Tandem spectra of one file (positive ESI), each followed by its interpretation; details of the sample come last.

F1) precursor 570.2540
219.1012 100 C13H15O3+
177.0543 37 C10H9O3+
189.0907 37 C12H13O2+
145.0283 23 C9H5O2+
174.0672 19 C11H10O2+•
201.0907 13 C13H13O2+
129.0697 11 C10H9+
131.0854 11 C10H11+
159.0803 9 C11H11O+
137.0595 9 C8H9O2+
85.0289 9 C4H5O2+
157.0648 8 C11H9O+
141.0696 8 C11H9+
117.0335 7 C8H5O+
69.0341 6 C4H5O+
186.0674 5
147.0438 5 C9H7O2+
193.0492 4 C10H9O4+
175.0751 4 C11H11O2+
241.1431 4 C13H21O4+
Interpretation: Tentatively COc1cc2c(cc1O)C(c1cc(OC)c(O)c(OC)c1)C(CO)C(COC1OC(CO)C(O)C(O)C1O)C2 or a related isomer (C27H36O12, [M+NH4]+). Likely class: Lignan glycosides. Energy setting: 27.5.
Possible structures for C27H36O12 [M+NH4]+ (probability): 5'-Methoxyisolariciresinol 3alpha-O-beta-glucopyranoside, COc1cc2c(cc1O)C(c1cc(OC)c(O)c(OC)c1)C(COC1OC(CO)C(O)C(O)C1O)C(CO)C2 7%; COc1cc2c(cc1O)C(c1cc(OC)c(O)c(OC)c1)C(CO)C(COC1OC(CO)C(O)C(O)C1O)C2 6%; other 87%

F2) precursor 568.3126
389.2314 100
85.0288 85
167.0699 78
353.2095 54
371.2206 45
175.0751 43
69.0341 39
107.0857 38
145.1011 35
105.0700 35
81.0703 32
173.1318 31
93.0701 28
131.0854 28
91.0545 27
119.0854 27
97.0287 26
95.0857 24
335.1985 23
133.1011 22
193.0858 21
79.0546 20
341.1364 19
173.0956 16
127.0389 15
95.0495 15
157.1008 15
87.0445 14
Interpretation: Fragments with one fitting formula: 157.1008 C12H13+, 145.1011 C11H13+, 133.1011 C10H13+, 131.0854 C10H11+, 127.0389 C6H7O3+, 119.0854 C9H11+, 107.0857 C8H11+, 105.0700 C8H9+, 97.0287 C5H5O2+, 95.0857 C7H11+, 95.0495 C6H7O+, 93.0701 C7H9+, 91.0545 C7H7+, 87.0445 C4H7O2+, 85.0288 C4H5O2+, 81.0703 C6H9+, 79.0546 C6H7+. Commonly read as 91.0545 (benzyl or tropylium), though other structures fit. Energy setting: 27.5.

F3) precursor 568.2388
167.0700 100 C9H11O3+
175.0751 19 C11H11O2+
341.1376 13 C20H21O5+
179.0701 10 C10H11O3+
187.0751 9 C12H11O2+
161.0596 9 C10H9O2+
191.0701 9 C11H11O3+
371.1475 9
91.0546 9 C7H7+
85.0289 8 C4H5O2+
359.1481 8 C20H23O6+
105.0702 8 C8H9+
107.0493 7 C7H7O+
129.0698 5 C10H9+
177.0543 5 C10H9O3+
281.1161 5
123.0439 5 C7H7O2+
151.0751 5 C9H11O2+
79.0548 5 C6H7+
309.1116 5 C19H17O4+
133.0648 5 C9H9O+
159.0800 5 C11H11O+
147.0803 4 C10H11O+
249.0904 4 C17H13O2+
353.1368 4
Interpretation: Tentatively COc1cc(C2Oc3c(OC)cc(C=CCO)cc3C2COC2OC(CO)C(O)C(O)C2O)cc(OC)c1O or a related isomer (C27H34O12, [M+NH4]+). Likely class: 2-arylbenzofuran flavonoids. Energy setting: 27.5.

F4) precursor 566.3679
113.0599 100 C6H9O2+
373.2363 82 C23H33O4+
391.2471 73 C23H35O5+
107.0858 55 C8H11+
566.3681 51 C31H52NO8+ (precursor)
95.0494 44 C6H7O+
67.0549 37 C5H7+
145.1009 37 C11H13+
355.2263 35
69.0341 25 C4H5O+
173.0962 23 C12H13O+
337.2151 20
131.0856 20 C10H11+
105.0702 18 C8H9+
71.0498 18 C4H7O+
85.0652 17 C5H9O+
145.0866 16 C7H13O3+
409.2588 16 C23H37O6+
79.0546 15 C6H7+
159.1171 15 C12H15+
271.2031 15
191.1063 13 C12H15O2+
91.0546 13 C7H7+
147.1166 12 C11H15+
81.0702 10 C6H9+
93.0701 10 C7H9+
59.0498 10 C3H7O+
157.1011 10 C12H13+
Interpretation: Ion formula probably C31H52NO8+. Energy setting: 27.5.

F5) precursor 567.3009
133.1010 100 C10H13+
105.0702 70 C8H9+
81.0704 52 C6H9+
237.1844 47 C15H25O2+
107.0858 40 C8H11+
71.0498 33 C4H7O+
69.0341 33 C4H5O+
119.0857 30 C9H11+
145.1011 30 C11H13+
93.0702 29 C7H9+
121.1011 29 C9H13+
143.1066 29 C8H15O2+
219.1743 28 C15H23O+
109.1014 27 C8H13+
85.0290 25 C4H5O2+
125.0961 25 C8H13O+
91.0545 24 C7H7+
95.0859 24 C7H11+
201.1636 22 C15H21+
79.0547 21 C6H7+
159.1166 20 C12H15+
97.0286 20 C5H5O2+
131.0854 19 C10H11+
147.1164 18 C11H15+
55.0550 16 C4H7+
151.1119 16 C10H15O+
123.1167 15 C9H15+
135.1168 15 C10H15+
Interpretation: Ion formula probably C26H47O13+. Energy setting: 27.5.

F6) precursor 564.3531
389.2317 100 C23H33O5+
113.0599 76 C6H9O2+
371.2214 41 C23H31O4+
67.0550 40 C5H7+
97.0652 35 C6H9O+
105.0701 33 C8H9+
95.0494 33 C6H7O+
107.0859 30 C8H11+
564.3534 27 C31H50NO8+ (precursor)
189.0904 25 C12H13O2+
353.2114 23
93.0703 22 C7H9+
145.1011 21 C11H13+
133.1012 20 C10H13+
85.0654 18 C5H9O+
95.0859 18 C7H11+
119.0857 18 C9H11+
143.0854 18 C11H11+
349.2364 17
161.0962 17 C11H13O+
131.0856 17 C10H11+
81.0704 17 C6H9+
79.0548 17 C6H7+
121.1014 16 C9H13+
69.0341 16 C4H5O+
145.0857 16 C7H13O3+
85.0288 15 C4H5O2+
91.0547 14 C7H7+
Interpretation: Ion formula probably C31H50NO8+. Energy setting: 27.5.

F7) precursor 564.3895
95.0495 100 C6H7O+
67.0548 83 C5H7+
105.0701 79 C8H9+
69.0341 77 C4H5O+
95.0857 71 C7H11+
107.0854 67 C8H11+
119.0855 65 C9H11+
370.6947 58
258.8475 56
545.2996 54
92.0908 54
107.0302 53
546.3532 52
161.1319 50 C12H17+
111.9093 48
135.9272 48
80.0651 46
Interpretation: Ion formula probably C32H54NO7+. Energy setting: 27.5.
Possible structures for C32H50O7 [M+NH4]+ (probability): Picracin, CC(=O)OC(C)(C)C=CC(=O)C(C)(O)C1C(O)CC2(C)C3CC=C4C(CC(O)C(O)C4(C)C)C3(C)CCC12C 11%; other 89%

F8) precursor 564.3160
113.0599 100 C6H9O2+
205.1220 61 C13H17O2+
95.0495 52 C6H7O+
403.2106 46 C23H31O6+
67.0549 45 C5H7+
223.1326 40 C13H19O3+
177.1271 39 C12H17O+
107.0858 36 C8H11+
159.1165 25 C12H15+
69.0342 24 C4H5O+
349.2368 22 C21H33O4+
85.0652 22 C5H9O+
81.0704 22 C6H9+
105.0701 22 C8H9+
145.1010 20 C11H13+
71.0498 19 C4H7O+
187.1114 18 C13H15O+
79.0547 17 C6H7+
145.0858 16 C7H13O3+
59.0499 16 C3H7O+
93.0702 15 C7H9+
95.0857 14 C7H11+
91.0547 14 C7H7+
55.0549 10 C4H7+
181.0857 10 C10H13O3+
109.1015 10 C8H13+
119.0858 10 C9H11+
275.2002 10 C18H27O2+
Interpretation: Ion formula probably C30H46NO9+. Energy setting: 27.5.

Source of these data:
Source given for the study: Crataegus pinnatifida
MS platform: Q Exactive
Project: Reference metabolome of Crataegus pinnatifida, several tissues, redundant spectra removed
